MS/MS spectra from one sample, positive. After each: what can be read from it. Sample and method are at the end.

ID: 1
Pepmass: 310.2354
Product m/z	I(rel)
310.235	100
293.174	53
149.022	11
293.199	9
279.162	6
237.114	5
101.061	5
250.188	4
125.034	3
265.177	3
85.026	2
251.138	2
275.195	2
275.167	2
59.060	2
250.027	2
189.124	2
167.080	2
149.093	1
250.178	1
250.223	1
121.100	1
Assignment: Best ion formula, uncertain: C16H33NNaO3+. Another ion of the same compound would help confirm this. RT = 1.0 min

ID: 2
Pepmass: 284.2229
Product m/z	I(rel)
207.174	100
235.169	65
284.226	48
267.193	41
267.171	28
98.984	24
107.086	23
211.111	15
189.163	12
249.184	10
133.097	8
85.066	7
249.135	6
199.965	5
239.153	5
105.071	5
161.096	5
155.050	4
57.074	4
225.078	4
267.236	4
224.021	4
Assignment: Tentative formulas, best first: C16H30NO3+ (51% of fragment height). Fragments with one fitting formula: 107.086 C8H11+, 85.066 C5H9O+. RT = 1.1 min

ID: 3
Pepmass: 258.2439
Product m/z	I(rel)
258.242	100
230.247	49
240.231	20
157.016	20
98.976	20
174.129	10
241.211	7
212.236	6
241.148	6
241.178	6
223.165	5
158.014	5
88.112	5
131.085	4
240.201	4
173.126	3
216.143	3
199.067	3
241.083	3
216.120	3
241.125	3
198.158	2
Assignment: Fragments with one fitting formula: 88.112 C5H14N+. RT = 1.3 min

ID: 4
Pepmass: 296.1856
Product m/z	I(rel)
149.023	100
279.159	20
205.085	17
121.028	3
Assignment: [M+NH4]+ of C16H22O4; probably Dibutyl phthalate, CCCCOC(=O)c1ccccc1C(=O)OCCCC or a near isomer. Likely class: Benzene and substituted derivatives. RT = 1.4 min.
Candidates for C16H22O4 [M+NH4]+, with the chance of each: Dibutyl phthalate, CCCCOC(=O)c1ccccc1C(=O)OCCCC, p=45%; Diisobutyl phthalate, CC(C)COC(=O)c1ccccc1C(=O)OCC(C)C, p=3%; not listed, p=52%

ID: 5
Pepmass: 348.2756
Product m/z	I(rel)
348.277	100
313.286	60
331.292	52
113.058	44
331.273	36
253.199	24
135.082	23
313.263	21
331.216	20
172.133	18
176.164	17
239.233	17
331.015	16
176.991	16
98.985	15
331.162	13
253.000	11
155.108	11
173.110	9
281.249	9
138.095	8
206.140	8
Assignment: No annotation. RT = 1.4 min

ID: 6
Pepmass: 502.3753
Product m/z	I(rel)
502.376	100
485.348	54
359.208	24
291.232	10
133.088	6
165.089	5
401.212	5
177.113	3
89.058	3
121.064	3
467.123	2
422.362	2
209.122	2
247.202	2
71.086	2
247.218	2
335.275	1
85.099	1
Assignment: Losses from the precursor: NH3 to 485.348. RT = 1.4 min

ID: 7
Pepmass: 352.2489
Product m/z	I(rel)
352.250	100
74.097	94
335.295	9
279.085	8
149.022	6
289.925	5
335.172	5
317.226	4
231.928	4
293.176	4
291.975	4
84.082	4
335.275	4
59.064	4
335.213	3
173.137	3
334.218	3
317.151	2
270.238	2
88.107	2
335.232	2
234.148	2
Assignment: Tentative formulas, best first: C20H34NO4+ (30% of fragment height); C17H38NO4S+ (40% of fragment height). Fragments with one fitting formula: 74.097 C4H12N+. RT = 1.5 min

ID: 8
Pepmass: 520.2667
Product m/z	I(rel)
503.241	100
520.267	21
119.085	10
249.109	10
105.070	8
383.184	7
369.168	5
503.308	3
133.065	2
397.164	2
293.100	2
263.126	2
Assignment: Best ion formula, uncertain: C31H38NO6+. RT = 1.7 min

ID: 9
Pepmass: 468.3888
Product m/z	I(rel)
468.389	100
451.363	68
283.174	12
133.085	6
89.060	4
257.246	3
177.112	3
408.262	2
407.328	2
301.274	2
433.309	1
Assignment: Tentatively Hexaethylene glycol monododecyl ether, CCCCCCCCCCCCOCCOCCOCCOCCOCCOCCO or a related isomer (C24H50O7, [M+NH4]+). RT = 1.8 min.
Candidates for C24H50O7 [M+NH4]+, with the chance of each: Hexaethylene glycol monododecyl ether, CCCCCCCCCCCCOCCOCCOCCOCCOCCOCCO, p=69%; not listed, p=31%

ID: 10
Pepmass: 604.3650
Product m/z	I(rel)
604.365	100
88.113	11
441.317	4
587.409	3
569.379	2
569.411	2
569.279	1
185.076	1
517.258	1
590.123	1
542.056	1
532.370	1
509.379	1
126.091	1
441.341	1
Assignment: Fragments with one fitting formula: 126.091 C7H12NO+, 88.113 C5H14N+. RT = 1.9 min

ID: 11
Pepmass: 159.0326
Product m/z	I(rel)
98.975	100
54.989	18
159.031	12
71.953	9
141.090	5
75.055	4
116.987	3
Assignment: Reads as inorganic or metal-containing ion. RT = 2.3 min

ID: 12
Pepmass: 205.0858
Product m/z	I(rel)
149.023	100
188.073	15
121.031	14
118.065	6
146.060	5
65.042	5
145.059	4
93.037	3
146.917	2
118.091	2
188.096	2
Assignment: Tentatively Monobutyl phthalate, CCCCOC(=O)c1ccccc1C(=O)O or a related isomer (C12H14O4, [M+H-H2O]+). RT = 2.3 min.
Candidates for C12H14O4 [M+H-H2O]+, with the chance of each: Monobutyl phthalate, CCCCOC(=O)c1ccccc1C(=O)O, p=35%; not listed, p=65%

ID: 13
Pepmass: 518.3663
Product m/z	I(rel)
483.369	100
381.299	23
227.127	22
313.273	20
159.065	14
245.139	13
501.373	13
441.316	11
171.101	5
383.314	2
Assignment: Ion C27H52NO8+, likely [M+NH4]+ of C27H48O8; structure open. RT = 2.5 min

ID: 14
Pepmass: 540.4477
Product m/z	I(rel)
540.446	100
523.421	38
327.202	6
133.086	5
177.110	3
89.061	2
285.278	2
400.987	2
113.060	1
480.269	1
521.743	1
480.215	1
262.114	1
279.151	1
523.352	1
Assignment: Losses from the precursor: NH3 to 523.421. RT = 2.5 min

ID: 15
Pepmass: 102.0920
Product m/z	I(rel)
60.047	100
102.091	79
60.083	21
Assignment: Best ion formula, uncertain: C5H12NO+. RT = 2.6 min

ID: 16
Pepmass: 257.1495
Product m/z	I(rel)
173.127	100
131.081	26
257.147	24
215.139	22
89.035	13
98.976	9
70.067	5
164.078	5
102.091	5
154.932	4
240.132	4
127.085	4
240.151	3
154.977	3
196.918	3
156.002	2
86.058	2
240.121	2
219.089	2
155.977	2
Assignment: Tentative formulas, best first: C12H21N2O4+ (55% of fragment height). The first would be C12H20N2O4 as [M+H]+. Losses from the precursor: C2H2O to 215.139. Fragments with one fitting formula: 131.081 C5H11N2O2+. RT = 2.6 min

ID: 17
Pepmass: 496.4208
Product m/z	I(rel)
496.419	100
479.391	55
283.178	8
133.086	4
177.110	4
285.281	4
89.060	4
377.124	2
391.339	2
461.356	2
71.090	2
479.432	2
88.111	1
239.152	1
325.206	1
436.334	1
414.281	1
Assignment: Fragments with one fitting formula: 133.086 C6H13O3+, 89.060 C4H9O2+. RT = 2.6 min

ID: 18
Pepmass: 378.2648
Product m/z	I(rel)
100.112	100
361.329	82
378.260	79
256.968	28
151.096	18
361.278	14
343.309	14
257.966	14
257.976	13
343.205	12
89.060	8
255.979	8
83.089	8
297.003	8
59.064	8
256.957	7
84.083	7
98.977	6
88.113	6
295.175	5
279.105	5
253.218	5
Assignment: Fragments with one fitting formula: 100.112 C6H14N+, 89.060 C4H9O2+, 88.113 C5H14N+. RT = 3.3 min

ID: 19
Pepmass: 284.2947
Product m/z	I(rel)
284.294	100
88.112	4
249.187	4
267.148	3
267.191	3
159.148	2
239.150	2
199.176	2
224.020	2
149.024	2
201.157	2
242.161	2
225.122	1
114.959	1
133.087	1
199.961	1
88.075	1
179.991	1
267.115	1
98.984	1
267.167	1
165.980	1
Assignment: Best ion formula, uncertain: C18H38NO+. RT = 3.5 min

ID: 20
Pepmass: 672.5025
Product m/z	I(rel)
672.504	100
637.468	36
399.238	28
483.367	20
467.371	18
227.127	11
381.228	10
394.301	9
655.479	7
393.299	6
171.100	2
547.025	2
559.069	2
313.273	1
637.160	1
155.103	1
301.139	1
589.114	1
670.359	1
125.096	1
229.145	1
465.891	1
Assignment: Best ion formula, uncertain: C37H70NO9+. RT = 3.6 min

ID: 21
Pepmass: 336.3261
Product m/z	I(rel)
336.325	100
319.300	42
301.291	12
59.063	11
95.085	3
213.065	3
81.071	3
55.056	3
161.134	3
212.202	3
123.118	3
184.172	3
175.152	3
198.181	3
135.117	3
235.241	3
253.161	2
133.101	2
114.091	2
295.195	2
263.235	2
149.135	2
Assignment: Best ion formula, uncertain: C22H42NO+. RT = 3.9 min

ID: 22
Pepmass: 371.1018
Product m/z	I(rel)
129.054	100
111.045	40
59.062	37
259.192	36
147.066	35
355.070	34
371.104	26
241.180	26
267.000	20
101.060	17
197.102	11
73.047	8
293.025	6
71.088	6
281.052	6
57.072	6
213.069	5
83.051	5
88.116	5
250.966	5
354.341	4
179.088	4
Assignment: Reads as siloxane background ion. RT = 3.9 min

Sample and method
Method: QTOF positive mode
Material: lipid standards
Run type: standard
Dataset: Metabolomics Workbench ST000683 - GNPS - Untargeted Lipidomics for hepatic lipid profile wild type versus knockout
Tags: Metabolomics Workbench, ST000683, MS analysis
